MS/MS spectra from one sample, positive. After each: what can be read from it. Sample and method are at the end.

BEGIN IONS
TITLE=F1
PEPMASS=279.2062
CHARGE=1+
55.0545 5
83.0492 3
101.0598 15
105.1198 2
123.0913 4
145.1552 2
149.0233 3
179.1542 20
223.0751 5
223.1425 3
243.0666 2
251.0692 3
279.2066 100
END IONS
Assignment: Best ion formula, uncertain: C16H27N2O2+. Confidence 0.87. RT = 11.0 min.
Peak assignments: 279.2066 C16H27N2O2+ (precursor) | 179.1542 C11H19N2+ | 123.0913 C7H11N2+ | 101.0598 C5H9O2+ | 83.0492 C5H7O+ | 55.0545 C4H7+

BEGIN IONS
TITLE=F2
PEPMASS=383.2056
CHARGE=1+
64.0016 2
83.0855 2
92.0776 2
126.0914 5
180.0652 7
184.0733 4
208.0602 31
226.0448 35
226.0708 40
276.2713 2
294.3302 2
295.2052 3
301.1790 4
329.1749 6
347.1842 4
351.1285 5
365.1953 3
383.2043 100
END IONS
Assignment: Best ion formula, uncertain: C20H31O7+. Another ion of the same compound would help confirm this. RT = 11.0 min

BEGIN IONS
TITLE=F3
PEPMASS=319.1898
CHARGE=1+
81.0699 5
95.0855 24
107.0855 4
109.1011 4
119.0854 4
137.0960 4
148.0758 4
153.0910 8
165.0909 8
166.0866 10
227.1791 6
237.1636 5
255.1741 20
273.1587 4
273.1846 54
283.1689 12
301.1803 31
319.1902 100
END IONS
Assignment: Best ion formula, uncertain: C19H27O4+. A better scan would help confirm this. Confidence 0.85. RT = 11.1 min.
Peak assignments: 319.1902 C19H27O4+ (precursor) | 301.1803 C19H25O3+ | 283.1689 C19H23O2+ | 273.1846 C18H25O2+ | 255.1741 C18H23O+ | 237.1636 C18H21+ | 227.1791 C17H23+ | 165.0909 C10H13O2+ | 153.0910 C9H13O2+ | 137.0960 C9H13O+ | 119.0854 C9H11+ | 109.1011 C8H13+ | 107.0855 C8H11+ | 95.0855 C7H11+ | 81.0699 C6H9+

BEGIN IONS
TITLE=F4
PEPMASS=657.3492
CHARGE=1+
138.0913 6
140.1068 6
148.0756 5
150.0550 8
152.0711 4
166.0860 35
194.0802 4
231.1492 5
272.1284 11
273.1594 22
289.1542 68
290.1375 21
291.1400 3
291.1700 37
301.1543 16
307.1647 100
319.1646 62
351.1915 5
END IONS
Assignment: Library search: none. Ranked ion formulas (unconfirmed): C34H49N4O9+ (96% of fragment height). Low-mass fragments fit 140.1068 C8H14NO+, 138.0913 C8H12NO+. RT = 11.2 min

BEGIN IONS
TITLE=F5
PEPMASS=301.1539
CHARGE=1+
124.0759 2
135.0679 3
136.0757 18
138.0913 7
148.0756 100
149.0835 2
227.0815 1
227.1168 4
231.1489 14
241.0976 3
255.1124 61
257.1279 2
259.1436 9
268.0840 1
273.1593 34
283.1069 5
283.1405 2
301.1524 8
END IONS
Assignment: Best ion formula, uncertain: C17H21N2O3+. A better scan would help confirm this. Confidence 0.74. RT = 11.2 min.
Peak assignments: 301.1524 C17H21N2O3+ (precursor) | 273.1593 C16H21N2O2+ | 259.1436 C15H19N2O2+ | 255.1124 C15H15N2O2+ | 231.1489 C14H19N2O+ | 148.0756 C9H10NO+ | 138.0913 C8H12NO+ | 136.0757 C8H10NO+

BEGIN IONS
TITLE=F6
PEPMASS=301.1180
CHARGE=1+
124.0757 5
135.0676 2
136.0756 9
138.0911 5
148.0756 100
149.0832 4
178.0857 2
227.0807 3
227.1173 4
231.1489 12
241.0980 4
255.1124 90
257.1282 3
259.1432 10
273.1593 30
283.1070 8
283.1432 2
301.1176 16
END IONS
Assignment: Likely formula C16H16N2O4 ([M+H]+, ion C16H17N2O4+). Confidence 0.87. RT = 11.2 min.
Peak assignments: 301.1176 C16H17N2O4+ (precursor) | 283.1070 C16H15N2O3+ | 255.1124 C15H15N2O2+ | 241.0980 C14H13N2O2+ | 227.1173 C14H15N2O+ | 148.0756 C9H10NO+ | 138.0911 C8H12NO+ | 136.0756 C8H10NO+ | 124.0757 C7H10NO+

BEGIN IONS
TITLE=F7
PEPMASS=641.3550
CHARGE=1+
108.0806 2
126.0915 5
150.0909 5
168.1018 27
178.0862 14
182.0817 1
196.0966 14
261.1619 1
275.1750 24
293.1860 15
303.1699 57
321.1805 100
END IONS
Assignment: Best ion formula, uncertain: C34H49N4O8+. Another ion of the same compound would help confirm this. Confidence 0.63. RT = 11.5 min.
Peak assignments: 321.1805 C17H25N2O4+ | 303.1699 C17H23N2O3+ | 293.1860 C16H25N2O3+ | 275.1750 C16H23N2O2+ | 196.0966 C10H14NO3+ | 178.0862 C10H12NO2+ | 168.1018 C9H14NO2+ | 150.0909 C9H12NO+ | 126.0915 C7H12NO+

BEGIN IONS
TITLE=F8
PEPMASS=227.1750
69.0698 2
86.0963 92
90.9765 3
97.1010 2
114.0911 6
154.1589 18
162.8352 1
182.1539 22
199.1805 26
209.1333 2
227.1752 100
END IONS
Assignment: [M+H]+ of C12H22N2O2; a weak lead is Cyclo(L-leucyl-leucyl), CC(C)CC1NC(=O)C(CC(C)C)NC1=O or something close to it. Likely class: Carboxylic acids and derivatives. Confidence 0.50. RT = 11.6 min.
Peak assignments: 227.1752 C12H23N2O2+ (precursor) | 199.1805 C11H23N2O+ | 182.1539 C11H20NO+ | 154.1589 C10H20N+ | 114.0911 C6H12NO+ | 86.0963 C5H12N+
Possible structures for C12H22N2O2 [M+H]+ (probability): Cyclo(L-leucyl-leucyl), CC(C)CC1NC(=O)C(CC(C)C)NC1=O: 0.50 | Cyclo-(Leu-Ile), CCC(C)C1N=C(O)C(CC(C)C)N=C1O: 0.04 | not listed: 0.46

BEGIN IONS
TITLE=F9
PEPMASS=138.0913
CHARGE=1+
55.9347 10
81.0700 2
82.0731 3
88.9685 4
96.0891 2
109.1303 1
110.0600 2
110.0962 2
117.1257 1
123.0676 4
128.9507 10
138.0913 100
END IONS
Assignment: Likely formula C8H11NO ([M+H]+, ion C8H12NO+). RT = 11.8 min

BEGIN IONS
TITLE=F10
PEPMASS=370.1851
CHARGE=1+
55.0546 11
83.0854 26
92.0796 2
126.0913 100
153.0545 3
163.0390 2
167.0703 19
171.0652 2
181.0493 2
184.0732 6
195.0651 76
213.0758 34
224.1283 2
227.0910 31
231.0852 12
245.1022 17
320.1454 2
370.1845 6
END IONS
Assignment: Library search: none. Ranked ion formulas (unconfirmed): C18H28NO7+ (87% of fragment height). If C18H28NO7+: assigned ions: 245.1022 C11H17O6+, 231.0852 C10H15O6+, 227.0910 C11H15O5+, 213.0758 C10H13O5+, 195.0651 C10H11O4+, 167.0703 C9H11O3+, 83.0854 C6H11+, 55.0546 C4H7+. RT = 11.9 min

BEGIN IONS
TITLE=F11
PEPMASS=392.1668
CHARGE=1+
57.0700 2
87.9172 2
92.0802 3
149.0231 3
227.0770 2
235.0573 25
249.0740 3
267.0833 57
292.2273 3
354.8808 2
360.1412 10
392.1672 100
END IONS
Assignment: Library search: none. Ranked ion formulas (unconfirmed): C18H27NNaO7+ (77% of fragment height). Mass differences fit CH4O to 360.1412. RT = 12.0 min

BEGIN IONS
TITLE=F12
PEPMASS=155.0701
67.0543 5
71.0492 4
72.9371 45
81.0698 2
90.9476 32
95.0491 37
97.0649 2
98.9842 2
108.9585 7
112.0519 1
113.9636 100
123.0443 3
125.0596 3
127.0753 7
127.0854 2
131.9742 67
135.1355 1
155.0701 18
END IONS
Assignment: The ion is C8H11O3+. Some main peaks are unassigned, so the spectrum may be mixed. RT = 12.2 min

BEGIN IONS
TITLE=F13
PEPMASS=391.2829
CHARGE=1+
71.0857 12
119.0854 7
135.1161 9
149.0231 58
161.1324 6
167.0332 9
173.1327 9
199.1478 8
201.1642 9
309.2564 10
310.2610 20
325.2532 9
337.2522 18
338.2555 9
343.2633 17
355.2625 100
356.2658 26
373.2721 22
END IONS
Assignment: Best ion formula, uncertain: C24H39O4+. Likely class: Steroids and steroid derivatives. Confidence 0.83. RT = 12.3 min.
Peak assignments: 355.2625 C24H35O2+ | 343.2633 C23H35O2+ | 337.2522 C24H33O+ | 325.2532 C23H33O+ | 309.2564 C23H33+ | 201.1642 C15H21+ | 199.1478 C15H19+ | 173.1327 C13H17+ | 167.0332 C8H7O4+ | 161.1324 C12H17+ | 149.0231 C8H5O3+ | 135.1161 C10H15+ | 119.0854 C9H11+ | 71.0857 C5H11+

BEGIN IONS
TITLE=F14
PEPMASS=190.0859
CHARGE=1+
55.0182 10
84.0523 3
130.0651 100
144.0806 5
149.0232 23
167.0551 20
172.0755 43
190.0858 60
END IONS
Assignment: [M+H]+ of C11H11NO2; best candidate, uncertain: Indole-3-propionic acid, O=C(O)CCc1c[nH]c2ccccc12. Likely class: Indoles and derivatives. Confidence 0.61. RT = 12.4 min.
Peak assignments: 190.0858 C11H12NO2+ (precursor) | 172.0755 C11H10NO+ | 144.0806 C10H10N+ | 130.0651 C9H8N+ | 55.0182 C3H3O+
Possible structures for C11H11NO2 [M+H]+ (probability): Indole-3-propionic acid, O=C(O)CCc1c[nH]c2ccccc12: 0.61 | not listed: 0.39

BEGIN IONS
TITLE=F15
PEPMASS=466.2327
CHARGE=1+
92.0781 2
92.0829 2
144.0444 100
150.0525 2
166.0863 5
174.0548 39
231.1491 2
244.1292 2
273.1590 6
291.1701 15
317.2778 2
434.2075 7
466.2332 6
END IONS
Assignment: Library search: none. Ranked ion formulas (unconfirmed): C26H32N3O5+ (89% of fragment height). The first would be C26H31N3O5 as [M+H]+. If C26H32N3O5+: fragment formulas: 434.2075 C25H28N3O4+, 291.1701 C16H23N2O3+, 273.1590 C16H21N2O2+, 174.0548 C10H8NO2+, 166.0863 C9H12NO2+, 144.0444 C9H6NO+. RT = 12.7 min

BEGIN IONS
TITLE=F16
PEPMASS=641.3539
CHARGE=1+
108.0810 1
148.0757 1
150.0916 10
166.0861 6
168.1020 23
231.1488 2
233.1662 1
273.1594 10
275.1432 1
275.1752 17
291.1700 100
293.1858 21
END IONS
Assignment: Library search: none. Ranked ion formulas (unconfirmed): C34H49N4O8+ (97% of fragment height). Low-mass fragments fit 168.1020 C9H14NO2+, 150.0916 C9H12NO+. RT = 12.7 min

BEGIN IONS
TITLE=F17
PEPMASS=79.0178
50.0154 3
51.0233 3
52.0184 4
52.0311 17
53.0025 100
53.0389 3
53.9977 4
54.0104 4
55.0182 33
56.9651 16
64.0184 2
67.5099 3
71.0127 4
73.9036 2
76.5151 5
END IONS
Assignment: The ion is C5H3O+. May be an in-source fragment. Confidence 0.96. RT = 12.9 min.
Peak assignments: 53.0025 C3HO+

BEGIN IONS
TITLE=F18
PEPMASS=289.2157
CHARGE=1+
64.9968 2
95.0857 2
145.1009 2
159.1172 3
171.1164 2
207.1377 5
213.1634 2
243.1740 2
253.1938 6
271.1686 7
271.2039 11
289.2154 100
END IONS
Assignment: Likely formula C19H28O2 ([M+H]+, ion C19H29O2+). RT = 13.3 min

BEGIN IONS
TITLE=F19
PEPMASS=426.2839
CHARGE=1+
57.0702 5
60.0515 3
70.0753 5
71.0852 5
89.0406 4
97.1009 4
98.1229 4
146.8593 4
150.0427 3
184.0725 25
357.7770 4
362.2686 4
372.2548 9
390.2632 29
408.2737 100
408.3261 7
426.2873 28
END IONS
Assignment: Best ion formula, uncertain: C23H40NO6+. Confidence 0.78. RT = 13.3 min.
Peak assignments: 426.2873 C23H40NO6+ (precursor) | 408.2737 C23H38NO5+ | 390.2632 C23H36NO4+ | 184.0725 C9H12O4+• | 97.1009 C7H13+ | 71.0852 C5H11+ | 57.0702 C4H9+

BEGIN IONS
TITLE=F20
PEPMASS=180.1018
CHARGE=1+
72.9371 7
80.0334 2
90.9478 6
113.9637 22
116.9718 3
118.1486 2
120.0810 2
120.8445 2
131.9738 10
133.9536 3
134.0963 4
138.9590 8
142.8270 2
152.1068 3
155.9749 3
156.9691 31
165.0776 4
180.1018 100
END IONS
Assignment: Likely formula C10H13NO2 ([M+H]+, ion C10H14NO2+). RT = 13.4 min

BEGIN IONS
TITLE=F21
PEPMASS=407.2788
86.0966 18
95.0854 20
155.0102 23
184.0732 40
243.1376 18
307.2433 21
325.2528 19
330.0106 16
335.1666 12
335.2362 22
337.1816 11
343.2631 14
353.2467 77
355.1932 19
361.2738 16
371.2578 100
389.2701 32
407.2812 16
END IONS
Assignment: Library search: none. Formula: undetermined. Mass differences fit 2 H2O to 371.2578, CH2O2 to 361.2738, 3 H2O to 353.2467, CH2O2 + H2O to 343.2631. Low-mass fragments fit 95.0854 C7H11+, 86.0966 C5H12N+. RT = 13.5 min

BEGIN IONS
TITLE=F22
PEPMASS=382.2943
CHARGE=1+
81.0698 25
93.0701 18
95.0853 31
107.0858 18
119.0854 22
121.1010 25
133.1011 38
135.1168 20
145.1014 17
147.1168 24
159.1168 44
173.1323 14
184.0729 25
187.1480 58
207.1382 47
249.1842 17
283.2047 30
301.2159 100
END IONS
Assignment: Likely formula C22H36O4 ([M+NH4]+, ion C22H40NO4+). Confidence 0.78. RT = 13.7 min.
Peak assignments: 301.2159 C20H29O2+ | 283.2047 C20H27O+ | 249.1842 C16H25O2+ | 207.1382 C13H19O2+ | 187.1480 C14H19+ | 184.0729 C9H12O4+• | 173.1323 C13H17+ | 159.1168 C12H15+ | 147.1168 C11H15+ | 145.1014 C11H13+ | 135.1168 C10H15+ | 133.1011 C10H13+ | 121.1010 C9H13+ | 119.0854 C9H11+ | 107.0858 C8H11+ | 95.0853 C7H11+ | 93.0701 C7H9+ | 81.0698 C6H9+

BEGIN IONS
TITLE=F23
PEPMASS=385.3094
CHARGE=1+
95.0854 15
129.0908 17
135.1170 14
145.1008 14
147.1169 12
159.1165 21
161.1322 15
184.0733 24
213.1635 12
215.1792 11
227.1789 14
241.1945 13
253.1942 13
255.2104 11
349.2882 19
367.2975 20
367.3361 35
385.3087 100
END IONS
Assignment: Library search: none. Formula: undetermined. Mass differences fit 2 H2O to 349.2882. Low-mass fragments fit 161.1322 C12H17+, 159.1165 C12H15+, 147.1169 C11H15+, 145.1008 C11H13+, 135.1170 C10H15+, 129.0908 C7H13O2+, 95.0854 C7H11+. RT = 13.7 min

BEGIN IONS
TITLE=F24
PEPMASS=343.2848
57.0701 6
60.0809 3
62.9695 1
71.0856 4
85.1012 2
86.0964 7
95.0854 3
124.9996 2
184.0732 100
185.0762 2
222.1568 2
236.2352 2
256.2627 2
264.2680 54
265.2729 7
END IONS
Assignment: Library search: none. Formula: undetermined. Low-mass fragments fit 86.0964 C5H12N+, 57.0701 C4H9+. RT = 14.4 min

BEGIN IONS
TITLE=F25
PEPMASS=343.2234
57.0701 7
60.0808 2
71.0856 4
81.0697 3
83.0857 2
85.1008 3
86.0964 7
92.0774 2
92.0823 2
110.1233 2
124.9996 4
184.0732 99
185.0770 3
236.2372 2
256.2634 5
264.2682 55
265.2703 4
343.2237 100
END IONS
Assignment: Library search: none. Formula: undetermined. Low-mass fragments fit 86.0964 C5H12N+, 57.0701 C4H9+. RT = 14.4 min

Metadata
Organism or sample type: Homo sapiens
Preparation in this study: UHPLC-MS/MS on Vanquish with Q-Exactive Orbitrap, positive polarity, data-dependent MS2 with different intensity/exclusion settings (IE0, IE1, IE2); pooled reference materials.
Sample metadata: method: LC-MS/MS positive, data-dependent MS2 setting IE0; extract: lyophilized; material: stool; treatment: vegan diet
Study: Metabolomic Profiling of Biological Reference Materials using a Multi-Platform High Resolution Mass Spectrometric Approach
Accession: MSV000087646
